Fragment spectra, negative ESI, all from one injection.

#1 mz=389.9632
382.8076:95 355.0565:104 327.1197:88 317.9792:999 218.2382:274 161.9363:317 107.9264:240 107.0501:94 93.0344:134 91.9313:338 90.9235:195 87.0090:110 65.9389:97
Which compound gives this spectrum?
Likely inorganic or metal-containing ion. Confidence 0.80.

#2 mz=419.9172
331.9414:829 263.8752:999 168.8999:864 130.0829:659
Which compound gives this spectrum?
Likely inorganic or metal-containing ion. Confidence 0.65.

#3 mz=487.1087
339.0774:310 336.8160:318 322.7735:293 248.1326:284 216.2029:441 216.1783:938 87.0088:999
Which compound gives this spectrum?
Composition C20H23O14-; not identified further. This ion alone may not settle the call. Much of the strong signal is not assigned to this ion.

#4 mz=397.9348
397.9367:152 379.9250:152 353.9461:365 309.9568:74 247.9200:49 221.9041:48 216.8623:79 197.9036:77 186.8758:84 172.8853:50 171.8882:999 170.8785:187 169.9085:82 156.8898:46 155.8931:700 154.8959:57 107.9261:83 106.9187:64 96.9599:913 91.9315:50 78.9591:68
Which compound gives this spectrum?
Likely inorganic or metal-containing ion. Confidence 0.80.

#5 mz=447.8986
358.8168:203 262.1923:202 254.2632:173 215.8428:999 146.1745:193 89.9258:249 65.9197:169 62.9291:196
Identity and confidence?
Likely inorganic or metal-containing ion. Confidence 0.65.

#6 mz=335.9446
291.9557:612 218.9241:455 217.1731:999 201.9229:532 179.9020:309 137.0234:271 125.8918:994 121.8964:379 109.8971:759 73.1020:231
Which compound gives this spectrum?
Likely inorganic or metal-containing ion. Confidence 0.65.

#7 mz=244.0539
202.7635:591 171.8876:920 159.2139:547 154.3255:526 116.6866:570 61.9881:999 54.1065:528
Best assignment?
Tentative composition C10H11O7-. What was isolated is the M+1 isotope of that ion.

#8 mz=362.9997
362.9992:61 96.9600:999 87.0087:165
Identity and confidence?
By mass alone: 87.0087 C3H3O3-. Tentative formulas, best first: C16H11O6S2-, score 0.47. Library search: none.

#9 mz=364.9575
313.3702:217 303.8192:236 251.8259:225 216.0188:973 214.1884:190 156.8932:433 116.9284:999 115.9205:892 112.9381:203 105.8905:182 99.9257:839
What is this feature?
Likely inorganic or metal-containing ion. Confidence 0.80.

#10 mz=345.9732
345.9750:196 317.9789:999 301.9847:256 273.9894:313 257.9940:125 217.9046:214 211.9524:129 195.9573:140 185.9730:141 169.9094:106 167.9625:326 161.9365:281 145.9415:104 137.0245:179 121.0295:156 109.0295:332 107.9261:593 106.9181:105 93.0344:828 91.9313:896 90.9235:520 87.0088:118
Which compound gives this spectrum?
Likely inorganic or metal-containing ion. Confidence 0.80.

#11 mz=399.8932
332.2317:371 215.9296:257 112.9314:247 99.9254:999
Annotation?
Likely inorganic or metal-containing ion. Confidence 0.65.

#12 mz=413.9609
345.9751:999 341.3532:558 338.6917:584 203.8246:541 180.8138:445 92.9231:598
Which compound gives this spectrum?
Likely inorganic or metal-containing ion. Confidence 0.65.

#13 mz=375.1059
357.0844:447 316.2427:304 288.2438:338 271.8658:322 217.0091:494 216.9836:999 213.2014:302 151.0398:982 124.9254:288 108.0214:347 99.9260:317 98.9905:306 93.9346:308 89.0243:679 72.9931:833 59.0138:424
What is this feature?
Composition C13H24ClO10-; not identified further. This ion alone may not settle the call. Much of the strong signal is not assigned to this ion.

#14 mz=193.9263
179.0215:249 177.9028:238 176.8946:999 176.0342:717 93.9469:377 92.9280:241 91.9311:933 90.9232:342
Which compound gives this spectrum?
Likely inorganic or metal-containing ion. Confidence 0.65.

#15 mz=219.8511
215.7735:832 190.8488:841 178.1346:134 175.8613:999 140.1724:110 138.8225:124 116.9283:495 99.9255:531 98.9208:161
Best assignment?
Likely inorganic or metal-containing ion. Confidence 0.80.
